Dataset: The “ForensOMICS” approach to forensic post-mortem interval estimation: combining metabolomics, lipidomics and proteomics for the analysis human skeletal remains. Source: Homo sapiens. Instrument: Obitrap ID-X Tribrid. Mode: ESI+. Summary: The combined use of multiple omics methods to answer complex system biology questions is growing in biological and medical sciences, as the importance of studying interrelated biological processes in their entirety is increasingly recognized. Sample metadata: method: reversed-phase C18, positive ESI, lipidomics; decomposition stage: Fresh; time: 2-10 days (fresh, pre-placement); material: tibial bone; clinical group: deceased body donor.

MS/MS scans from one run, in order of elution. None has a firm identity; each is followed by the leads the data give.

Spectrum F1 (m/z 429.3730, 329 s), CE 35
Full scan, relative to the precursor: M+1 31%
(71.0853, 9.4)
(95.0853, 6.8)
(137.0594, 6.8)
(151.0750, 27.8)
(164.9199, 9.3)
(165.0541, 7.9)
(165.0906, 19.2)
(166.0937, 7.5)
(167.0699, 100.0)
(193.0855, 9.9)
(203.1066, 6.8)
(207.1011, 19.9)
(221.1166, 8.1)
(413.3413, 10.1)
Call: Composition C29H49O2+; not identified further. This scan alone may not settle the call. Some main peaks are unassigned, so the spectrum may be mixed.

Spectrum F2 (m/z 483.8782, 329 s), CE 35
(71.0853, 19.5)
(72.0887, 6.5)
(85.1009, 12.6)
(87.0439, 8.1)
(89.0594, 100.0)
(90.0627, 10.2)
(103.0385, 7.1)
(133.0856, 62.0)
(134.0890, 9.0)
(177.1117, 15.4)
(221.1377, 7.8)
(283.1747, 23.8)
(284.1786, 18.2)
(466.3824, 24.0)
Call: Small ions: 103.0385 C4H7O3+, 89.0594 C4H9O2+, 87.0439 C4H7O2+, 85.1009 C6H13+, 71.0853 C5H11+. Possible markers: 89.0594 (polyethylene glycol unit). No formula scored well. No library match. The spectrum may be mixed.

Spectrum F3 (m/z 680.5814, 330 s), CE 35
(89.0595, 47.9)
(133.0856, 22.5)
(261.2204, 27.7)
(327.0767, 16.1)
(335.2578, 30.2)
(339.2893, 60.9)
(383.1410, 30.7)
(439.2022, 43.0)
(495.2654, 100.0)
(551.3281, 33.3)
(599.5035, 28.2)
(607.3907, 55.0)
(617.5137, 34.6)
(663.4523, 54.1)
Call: Ion formula probably C41H78NO6+. Some main peaks are unassigned, so the spectrum may be mixed. The spectrum may be mixed.

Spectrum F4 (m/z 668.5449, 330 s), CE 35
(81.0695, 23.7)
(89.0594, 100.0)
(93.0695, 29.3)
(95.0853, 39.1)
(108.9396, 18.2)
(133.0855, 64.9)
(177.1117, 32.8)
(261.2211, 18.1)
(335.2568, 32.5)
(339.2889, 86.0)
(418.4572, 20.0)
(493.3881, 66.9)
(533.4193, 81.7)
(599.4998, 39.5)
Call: Ion formula probably C39H74NO7+. The spectrum may be mixed.
Annotated peaks: 81.0695: C6H9+; 93.0695: C7H9+; 95.0853: C7H11+; 261.2211: C18H29O+; 335.2568: C21H35O3+; 339.2889: C21H39O3+; 493.3881: C30H53O5+

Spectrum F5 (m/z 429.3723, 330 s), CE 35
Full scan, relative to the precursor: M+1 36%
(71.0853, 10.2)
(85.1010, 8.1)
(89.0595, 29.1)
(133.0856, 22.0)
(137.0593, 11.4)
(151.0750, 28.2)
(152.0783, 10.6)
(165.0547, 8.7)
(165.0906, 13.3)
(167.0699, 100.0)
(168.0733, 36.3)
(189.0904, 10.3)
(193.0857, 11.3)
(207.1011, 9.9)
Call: Composition C29H49O2+; not identified further. This scan alone may not settle the call. Some main peaks are unassigned, so the spectrum may be mixed.

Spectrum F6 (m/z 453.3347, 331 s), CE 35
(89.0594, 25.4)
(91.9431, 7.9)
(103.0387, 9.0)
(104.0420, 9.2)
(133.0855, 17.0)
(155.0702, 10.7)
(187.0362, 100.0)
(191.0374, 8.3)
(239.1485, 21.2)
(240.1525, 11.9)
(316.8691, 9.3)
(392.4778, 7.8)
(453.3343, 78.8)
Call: Small ions: 155.0702 C8H11O3+, 103.0387 C4H7O3+, 89.0594 C4H9O2+. Possible markers: 89.0594 (polyethylene glycol unit). No formula scored well. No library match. The spectrum may be mixed.

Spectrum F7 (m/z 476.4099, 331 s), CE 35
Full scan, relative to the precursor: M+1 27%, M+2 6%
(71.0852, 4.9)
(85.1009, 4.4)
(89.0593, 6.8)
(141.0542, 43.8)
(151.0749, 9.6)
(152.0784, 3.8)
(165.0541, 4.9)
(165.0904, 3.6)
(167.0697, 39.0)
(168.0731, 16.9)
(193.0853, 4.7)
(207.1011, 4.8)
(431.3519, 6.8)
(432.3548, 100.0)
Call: Small ions: 141.0542 C7H9O3+, 89.0593 C4H9O2+. No formula scored well. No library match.

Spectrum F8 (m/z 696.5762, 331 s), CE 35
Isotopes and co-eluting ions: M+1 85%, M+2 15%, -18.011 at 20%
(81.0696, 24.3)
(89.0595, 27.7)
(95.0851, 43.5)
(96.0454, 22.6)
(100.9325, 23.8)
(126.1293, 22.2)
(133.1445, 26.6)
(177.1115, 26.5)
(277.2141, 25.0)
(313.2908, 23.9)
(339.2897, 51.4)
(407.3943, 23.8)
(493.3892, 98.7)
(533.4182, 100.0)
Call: Ion formula probably C41H78NO7+.

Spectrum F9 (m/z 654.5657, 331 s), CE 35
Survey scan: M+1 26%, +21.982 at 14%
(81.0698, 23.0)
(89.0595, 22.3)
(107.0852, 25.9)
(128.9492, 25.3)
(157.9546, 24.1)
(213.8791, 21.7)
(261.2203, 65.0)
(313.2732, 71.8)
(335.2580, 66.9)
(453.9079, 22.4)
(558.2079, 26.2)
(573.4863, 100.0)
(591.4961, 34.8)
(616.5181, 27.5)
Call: Ion C39H76NO6+, likely [M+NH4]+ of C39H72O6; structure open. (p = 0.73).
Annotated peaks: 81.0698: C6H9+; 107.0852: C8H11+; 261.2203: C18H29O+; 313.2732: C19H37O3+; 335.2580: C21H35O3+; 573.4863: C37H65O4+ (C2H11NO2 lost); 591.4961: C37H67O5+ (C2H9NO lost)

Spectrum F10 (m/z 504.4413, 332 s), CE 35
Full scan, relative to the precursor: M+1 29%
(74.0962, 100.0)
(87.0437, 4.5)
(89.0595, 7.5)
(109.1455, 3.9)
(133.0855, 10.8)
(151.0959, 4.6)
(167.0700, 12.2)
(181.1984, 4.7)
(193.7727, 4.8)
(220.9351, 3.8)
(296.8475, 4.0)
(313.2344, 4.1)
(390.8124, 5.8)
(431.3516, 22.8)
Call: Formula candidates: C32H58NO3+ (52% of fragment height). Assuming C32H58NO3+: main product ions: 431.3516 C28H47O3+, 167.0700 C9H11O3+, 87.0437 C4H7O2+, 74.0962 C4H12N+. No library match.

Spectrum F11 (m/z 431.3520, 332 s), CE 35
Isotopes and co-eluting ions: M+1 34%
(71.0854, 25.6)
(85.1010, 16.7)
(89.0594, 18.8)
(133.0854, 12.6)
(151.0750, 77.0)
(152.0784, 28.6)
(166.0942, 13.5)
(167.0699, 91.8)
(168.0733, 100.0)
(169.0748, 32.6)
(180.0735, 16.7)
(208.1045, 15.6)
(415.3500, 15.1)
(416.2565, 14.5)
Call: Composition C28H47O3+; not identified further. This scan alone may not settle the call. Some main peaks are unassigned, so the spectrum may be mixed.

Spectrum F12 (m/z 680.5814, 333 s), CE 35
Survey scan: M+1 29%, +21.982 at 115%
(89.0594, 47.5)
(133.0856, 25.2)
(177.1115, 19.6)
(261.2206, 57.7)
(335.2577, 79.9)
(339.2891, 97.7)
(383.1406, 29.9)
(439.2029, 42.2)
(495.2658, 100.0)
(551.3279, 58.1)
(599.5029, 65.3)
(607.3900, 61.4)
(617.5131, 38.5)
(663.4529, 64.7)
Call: Ion formula probably C41H78NO6+. (p = 0.80).
Annotated peaks: 261.2206: C18H29O+; 335.2577: C21H35O3+; 339.2891: C21H39O3+; 599.5029: C39H67O4+ (C2H11NO2 lost); 617.5131: C39H69O5+ (C2H9NO lost)

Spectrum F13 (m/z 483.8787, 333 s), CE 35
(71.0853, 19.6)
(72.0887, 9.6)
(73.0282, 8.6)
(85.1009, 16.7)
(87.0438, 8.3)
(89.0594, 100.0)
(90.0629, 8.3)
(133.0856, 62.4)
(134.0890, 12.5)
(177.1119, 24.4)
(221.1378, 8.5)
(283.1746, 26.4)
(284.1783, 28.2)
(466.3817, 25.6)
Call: Small ions: 89.0594 C4H9O2+, 87.0438 C4H7O2+, 85.1009 C6H13+, 73.0282 C3H5O2+, 71.0853 C5H11+. Possible markers: 89.0594 (polyethylene glycol unit). No formula scored well. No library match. The spectrum may be mixed.

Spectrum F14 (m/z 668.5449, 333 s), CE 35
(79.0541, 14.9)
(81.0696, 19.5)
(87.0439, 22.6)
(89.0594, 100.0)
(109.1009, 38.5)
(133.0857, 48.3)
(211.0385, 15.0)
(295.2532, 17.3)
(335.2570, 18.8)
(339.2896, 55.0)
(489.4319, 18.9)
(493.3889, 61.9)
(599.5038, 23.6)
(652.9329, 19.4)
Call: Ion formula probably C39H74NO7+. (p = 0.52) The spectrum may be mixed.
Annotated peaks: 79.0541: C6H7+; 81.0696: C6H9+; 87.0439: C4H7O2+; 109.1009: C8H13+; 335.2570: C21H35O3+; 339.2896: C21H39O3+; 493.3889: C30H53O5+

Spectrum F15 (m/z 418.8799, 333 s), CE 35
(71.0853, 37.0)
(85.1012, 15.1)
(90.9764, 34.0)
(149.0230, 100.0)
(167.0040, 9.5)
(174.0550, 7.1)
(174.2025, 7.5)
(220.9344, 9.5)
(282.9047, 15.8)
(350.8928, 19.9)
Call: Small ions: 85.1012 C6H13+, 71.0853 C5H11+. No formula scored well. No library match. The spectrum may be mixed.

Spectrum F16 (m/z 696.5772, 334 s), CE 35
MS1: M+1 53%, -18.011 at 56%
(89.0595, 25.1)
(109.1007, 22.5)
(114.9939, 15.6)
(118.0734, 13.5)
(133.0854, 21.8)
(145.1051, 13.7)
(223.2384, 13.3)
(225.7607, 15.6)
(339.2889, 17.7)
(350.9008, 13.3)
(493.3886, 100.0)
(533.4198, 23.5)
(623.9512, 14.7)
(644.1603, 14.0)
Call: Ion formula probably C41H78NO7+. (p = 0.56).
Annotated peaks: 109.1007: C8H13+; 339.2889: C21H39O3+; 493.3886: C30H53O5+

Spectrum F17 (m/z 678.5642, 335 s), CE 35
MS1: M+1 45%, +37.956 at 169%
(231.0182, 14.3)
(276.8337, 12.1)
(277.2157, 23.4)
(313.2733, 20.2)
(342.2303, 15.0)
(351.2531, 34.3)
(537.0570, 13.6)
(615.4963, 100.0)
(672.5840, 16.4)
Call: Ion formula probably C41H76NO6+.
Annotated peaks: 277.2157: C18H29O2+; 313.2733: C19H37O3+; 351.2531: C21H35O4+; 615.4963: C39H67O5+ (C2H9NO lost)

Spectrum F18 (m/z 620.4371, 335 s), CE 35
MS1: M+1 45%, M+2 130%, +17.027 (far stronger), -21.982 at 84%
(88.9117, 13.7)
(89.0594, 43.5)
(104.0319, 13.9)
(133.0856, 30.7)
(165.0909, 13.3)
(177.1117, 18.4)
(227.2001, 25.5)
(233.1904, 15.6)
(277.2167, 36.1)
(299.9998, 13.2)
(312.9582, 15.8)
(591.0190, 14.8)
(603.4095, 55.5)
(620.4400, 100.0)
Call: Precursor loses NH3 to 603.4095. Small ions: 165.0909 C10H13O2+, 89.0594 C4H9O2+. Possible markers: 89.0594 (polyethylene glycol unit). No formula scored well. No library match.

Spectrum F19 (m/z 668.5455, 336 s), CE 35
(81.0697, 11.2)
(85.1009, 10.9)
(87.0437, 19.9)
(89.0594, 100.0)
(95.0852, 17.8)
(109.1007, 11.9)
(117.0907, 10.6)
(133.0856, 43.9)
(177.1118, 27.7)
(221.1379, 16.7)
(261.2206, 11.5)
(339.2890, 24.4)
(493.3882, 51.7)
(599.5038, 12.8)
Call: Ion formula probably C39H74NO7+. (p = 0.52) The spectrum may be mixed.
Annotated peaks: 81.0697: C6H9+; 85.1009: C6H13+; 87.0437: C4H7O2+; 95.0852: C7H11+; 109.1007: C8H13+; 117.0907: C6H13O2+; 261.2206: C18H29O+; 339.2890: C21H39O3+; 493.3882: C30H53O5+

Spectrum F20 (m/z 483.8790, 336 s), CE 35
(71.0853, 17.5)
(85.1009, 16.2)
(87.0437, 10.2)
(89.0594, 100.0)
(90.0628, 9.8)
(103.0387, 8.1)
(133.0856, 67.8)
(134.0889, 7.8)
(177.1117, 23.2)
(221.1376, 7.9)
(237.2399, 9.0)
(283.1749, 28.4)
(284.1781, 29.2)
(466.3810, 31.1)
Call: Small ions: 103.0387 C4H7O3+, 89.0594 C4H9O2+, 87.0437 C4H7O2+, 85.1009 C6H13+, 71.0853 C5H11+. Possible markers: 89.0594 (polyethylene glycol unit). No formula scored well. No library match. The spectrum may be mixed.

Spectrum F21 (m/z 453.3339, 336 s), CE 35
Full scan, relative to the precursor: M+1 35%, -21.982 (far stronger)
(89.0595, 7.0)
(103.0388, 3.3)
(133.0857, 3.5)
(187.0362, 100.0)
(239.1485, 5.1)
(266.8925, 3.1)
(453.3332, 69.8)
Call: Ion C28H46NaO3+, likely [M+Na]+ of C28H46O3; structure open. This ion alone may not settle the call. (p = 0.71).
Annotated peaks: 187.0362: C9H8NaO3+; 453.3332: C28H46NaO3+ (precursor)

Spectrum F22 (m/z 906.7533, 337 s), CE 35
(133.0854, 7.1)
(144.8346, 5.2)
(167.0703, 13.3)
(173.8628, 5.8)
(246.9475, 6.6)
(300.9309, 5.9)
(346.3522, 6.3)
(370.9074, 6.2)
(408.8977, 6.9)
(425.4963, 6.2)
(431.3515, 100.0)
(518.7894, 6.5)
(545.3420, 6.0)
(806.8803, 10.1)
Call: Ion formula probably C58H100NO6+. (p = 0.81).
Annotated peaks: 167.0703: C9H11O3+; 431.3515: C28H47O3+

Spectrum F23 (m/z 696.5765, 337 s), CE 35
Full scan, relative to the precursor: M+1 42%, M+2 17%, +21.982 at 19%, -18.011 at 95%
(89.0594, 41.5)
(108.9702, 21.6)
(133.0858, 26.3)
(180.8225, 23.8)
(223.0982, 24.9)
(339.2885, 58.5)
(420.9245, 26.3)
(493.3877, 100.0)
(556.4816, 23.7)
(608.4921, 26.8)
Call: Ion formula probably C41H78NO7+. (p = 0.50).
Annotated peaks: 223.0982: C15H13NO+•; 339.2885: C21H39O3+; 493.3877: C30H53O5+

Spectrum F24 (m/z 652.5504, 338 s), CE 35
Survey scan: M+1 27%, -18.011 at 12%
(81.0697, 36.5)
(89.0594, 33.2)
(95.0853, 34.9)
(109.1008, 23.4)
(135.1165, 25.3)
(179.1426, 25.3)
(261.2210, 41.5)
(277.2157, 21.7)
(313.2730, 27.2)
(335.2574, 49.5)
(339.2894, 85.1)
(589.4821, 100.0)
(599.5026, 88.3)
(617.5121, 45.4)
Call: Ion C39H74NO6+, likely [M+NH4]+ of C39H70O6; structure open. Class: Glycerolipids. (p = 0.95).
Annotated peaks: 81.0697: C6H9+; 95.0853: C7H11+; 109.1008: C8H13+; 135.1165: C10H15+; 179.1426: C12H19O+; 261.2210: C18H29O+; 277.2157: C18H29O2+; 313.2730: C19H37O3+; 335.2574: C21H35O3+; 339.2894: C21H39O3+; 589.4821: C37H65O5+ (C2H9NO lost); 599.5026: C39H67O4+ (2 H2O + NH3 lost); 617.5121: C39H69O5+ (H2O + NH3 lost)

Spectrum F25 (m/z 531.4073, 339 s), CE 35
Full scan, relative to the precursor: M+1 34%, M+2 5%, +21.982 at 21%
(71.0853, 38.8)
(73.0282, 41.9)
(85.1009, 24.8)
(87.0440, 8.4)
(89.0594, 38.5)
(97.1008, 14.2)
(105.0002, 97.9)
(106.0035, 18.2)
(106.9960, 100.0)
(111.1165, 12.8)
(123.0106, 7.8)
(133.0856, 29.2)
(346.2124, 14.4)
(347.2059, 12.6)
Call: Ion formula probably C30H59O5S+. Class: Carboxylic acids and derivatives. (p = 0.77).
Annotated peaks: 71.0853: C5H11+; 73.0282: C3H5O2+; 85.1009: C6H13+; 87.0440: C4H7O2+; 97.1008: C7H13+; 105.0002: C3H5O2S+; 111.1165: C8H15+; 123.0106: C3H7O3S+

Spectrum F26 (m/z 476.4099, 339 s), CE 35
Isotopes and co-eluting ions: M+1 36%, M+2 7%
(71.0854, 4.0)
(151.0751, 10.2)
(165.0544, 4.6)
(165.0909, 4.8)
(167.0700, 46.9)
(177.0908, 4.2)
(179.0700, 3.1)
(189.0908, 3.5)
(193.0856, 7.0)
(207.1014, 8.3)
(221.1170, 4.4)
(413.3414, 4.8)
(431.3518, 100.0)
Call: Ion formula probably C30H54NO3+. This spectrum alone may not be enough to confirm it. (p = 0.69).
Annotated peaks: 151.0751: C9H11O2+; 165.0544: C9H9O3+; 165.0909: C10H13O2+; 167.0700: C9H11O3+; 177.0908: C11H13O2+; 193.0856: C11H13O3+; 207.1014: C12H15O3+; 221.1170: C13H17O3+; 413.3414: C28H45O2+ (C2H9NO lost); 431.3518: C28H47O3+ (C2H7N lost)

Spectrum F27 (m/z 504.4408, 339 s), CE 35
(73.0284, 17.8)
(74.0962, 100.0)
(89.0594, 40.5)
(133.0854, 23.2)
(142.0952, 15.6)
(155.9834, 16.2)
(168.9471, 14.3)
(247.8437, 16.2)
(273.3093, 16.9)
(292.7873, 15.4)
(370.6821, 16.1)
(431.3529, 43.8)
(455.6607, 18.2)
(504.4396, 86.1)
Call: Small ions: 89.0594 C4H9O2+, 74.0962 C4H12N+, 73.0284 C3H5O2+. Possible markers: 89.0594 (polyethylene glycol unit). No formula scored well. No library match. The spectrum may be mixed.

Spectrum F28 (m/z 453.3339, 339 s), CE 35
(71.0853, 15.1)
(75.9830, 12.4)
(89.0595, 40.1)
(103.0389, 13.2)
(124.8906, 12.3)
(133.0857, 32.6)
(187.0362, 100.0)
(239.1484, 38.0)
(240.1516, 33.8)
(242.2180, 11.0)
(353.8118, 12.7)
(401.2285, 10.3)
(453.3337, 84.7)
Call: Ion formula probably C28H46NaO3+. This ion alone may not settle the call. (p = 0.85) The spectrum may be mixed.
Annotated peaks: 71.0853: C5H11+; 103.0389: C4H7O3+; 187.0362: C9H8NaO3+; 453.3337: C28H46NaO3+ (precursor)

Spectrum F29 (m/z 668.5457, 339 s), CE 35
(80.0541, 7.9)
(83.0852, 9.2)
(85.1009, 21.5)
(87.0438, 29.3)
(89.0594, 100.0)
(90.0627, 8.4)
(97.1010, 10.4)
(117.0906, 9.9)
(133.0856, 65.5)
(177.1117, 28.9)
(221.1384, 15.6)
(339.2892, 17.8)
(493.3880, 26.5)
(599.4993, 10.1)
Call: Ion C39H74NO7+, likely [M+NH4]+ of C39H70O7; structure open. (p = 0.80) The spectrum may be mixed.
Annotated peaks: 83.0852: C6H11+; 85.1009: C6H13+; 87.0438: C4H7O2+; 97.1010: C7H13+; 117.0906: C6H13O2+; 339.2892: C21H39O3+; 493.3880: C30H53O5+
